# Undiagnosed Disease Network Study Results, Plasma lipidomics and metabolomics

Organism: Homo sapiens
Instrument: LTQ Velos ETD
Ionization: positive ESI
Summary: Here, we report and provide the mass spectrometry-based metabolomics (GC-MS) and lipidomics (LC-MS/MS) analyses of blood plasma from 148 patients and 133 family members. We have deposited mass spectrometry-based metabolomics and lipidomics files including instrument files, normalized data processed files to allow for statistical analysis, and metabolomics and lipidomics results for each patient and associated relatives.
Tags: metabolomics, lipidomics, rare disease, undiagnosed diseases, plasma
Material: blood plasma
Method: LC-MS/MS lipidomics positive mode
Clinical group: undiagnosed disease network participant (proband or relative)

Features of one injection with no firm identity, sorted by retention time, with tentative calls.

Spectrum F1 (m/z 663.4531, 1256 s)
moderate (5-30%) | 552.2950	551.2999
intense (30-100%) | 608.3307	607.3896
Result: Best ion formula, uncertain: C42H64O4P+. Some main peaks are unassigned, so the spectrum may be mixed.

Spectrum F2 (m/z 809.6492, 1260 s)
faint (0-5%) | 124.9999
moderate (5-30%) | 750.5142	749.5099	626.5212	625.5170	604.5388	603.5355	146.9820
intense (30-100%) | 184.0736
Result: Best ion formula, uncertain: C47H90N2O6P+. A better scan would help confirm this.

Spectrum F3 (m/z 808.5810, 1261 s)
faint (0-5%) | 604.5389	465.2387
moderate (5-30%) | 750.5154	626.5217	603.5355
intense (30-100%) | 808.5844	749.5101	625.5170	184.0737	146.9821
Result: Composition C44H84NNaO8P+; not identified further. Class: Glycerophospholipids. Estimated probability 0.95.
Peaks: 808.5844 C44H84NNaO8P+ (precursor); 749.5101 C41H75NaO8P+ loss of C3H9N; 603.5355 C39H71O4+; 146.9821 C2H5NaO4P+

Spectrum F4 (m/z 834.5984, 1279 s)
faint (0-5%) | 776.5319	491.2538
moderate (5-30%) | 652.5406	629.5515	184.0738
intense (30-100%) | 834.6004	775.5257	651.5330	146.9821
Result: Best ion formula, uncertain: C46H86NNaO8P+. Class: Glycerophospholipids. Estimated probability 0.59.
Peaks: 834.6004 C46H86NNaO8P+ (precursor); 775.5257 C43H77NaO8P+ loss of C3H9N; 629.5515 C41H73O4+; 146.9821 C2H5NaO4P+

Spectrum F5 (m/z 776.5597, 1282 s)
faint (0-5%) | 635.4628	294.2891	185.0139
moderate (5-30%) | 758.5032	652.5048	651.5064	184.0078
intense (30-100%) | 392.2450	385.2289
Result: Best ion formula, uncertain: C45H79NO7P+. A better scan would help confirm this.

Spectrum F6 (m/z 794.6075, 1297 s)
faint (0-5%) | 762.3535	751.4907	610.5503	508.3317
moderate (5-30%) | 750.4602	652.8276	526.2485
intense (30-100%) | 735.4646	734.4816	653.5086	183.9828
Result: Best ion formula, uncertain: C46H85NO7P+. A better scan would help confirm this. Some main peaks are unassigned, so the spectrum may be mixed.

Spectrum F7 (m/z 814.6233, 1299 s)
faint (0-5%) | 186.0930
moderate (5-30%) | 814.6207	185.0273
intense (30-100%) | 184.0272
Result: Best ion formula, uncertain: C46H87NO8P+. The selected precursor is its M+2 isotope peak.

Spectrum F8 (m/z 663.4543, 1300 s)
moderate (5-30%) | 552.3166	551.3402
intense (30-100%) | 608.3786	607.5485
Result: Best ion formula, uncertain: C42H64O4P+. A better scan would help confirm this. Some main peaks are unassigned, so the spectrum may be mixed.

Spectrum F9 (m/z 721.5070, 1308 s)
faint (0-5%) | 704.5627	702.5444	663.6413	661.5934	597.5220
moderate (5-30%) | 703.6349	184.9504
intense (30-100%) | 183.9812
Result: Best ion formula, uncertain: C38H73O12+. A better scan would help confirm this. Some main peaks are unassigned, so the spectrum may be mixed.

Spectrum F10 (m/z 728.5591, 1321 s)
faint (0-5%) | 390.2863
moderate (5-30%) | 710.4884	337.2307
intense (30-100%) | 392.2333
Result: Tentatively the lipid PE 36:1 (C41H80NO8P, [M+H-H2O]+). Estimated probability 0.60.

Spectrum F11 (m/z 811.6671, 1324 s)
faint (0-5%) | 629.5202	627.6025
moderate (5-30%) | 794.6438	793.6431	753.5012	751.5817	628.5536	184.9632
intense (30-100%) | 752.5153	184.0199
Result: Best ion formula, uncertain: C47H92N2O6P+. A better scan would help confirm this.

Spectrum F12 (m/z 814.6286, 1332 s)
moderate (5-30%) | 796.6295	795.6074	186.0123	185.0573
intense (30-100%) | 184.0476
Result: Best ion formula, uncertain: C46H89NO8P+. A better scan would help confirm this. Some main peaks are unassigned, so the spectrum may be mixed.

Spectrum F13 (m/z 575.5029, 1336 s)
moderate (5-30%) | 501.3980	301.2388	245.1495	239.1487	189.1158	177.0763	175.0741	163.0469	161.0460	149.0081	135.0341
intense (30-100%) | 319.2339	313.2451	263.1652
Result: Best ion formula, uncertain: C37H67O4+. A better scan would help confirm this. Some main peaks are unassigned, so the spectrum may be mixed.

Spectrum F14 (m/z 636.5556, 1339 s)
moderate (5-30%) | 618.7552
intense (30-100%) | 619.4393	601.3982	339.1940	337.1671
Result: Composition C39H74NO5+; not identified further. A better scan would help confirm this. Some main peaks are unassigned, so the spectrum may be mixed.

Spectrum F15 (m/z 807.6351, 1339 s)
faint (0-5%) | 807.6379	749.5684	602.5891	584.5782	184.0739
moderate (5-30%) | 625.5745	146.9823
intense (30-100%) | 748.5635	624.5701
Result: Tentatively the lipid SM 40:2;O2 (C45H89N2O6P, [M+Na]+). Estimated probability 0.50.
Peaks: 807.6379 C45H89N2NaO6P+ (precursor); 748.5635 C42H80NNaO6P+ loss of C3H9N; 146.9823 C2H5NaO4P+
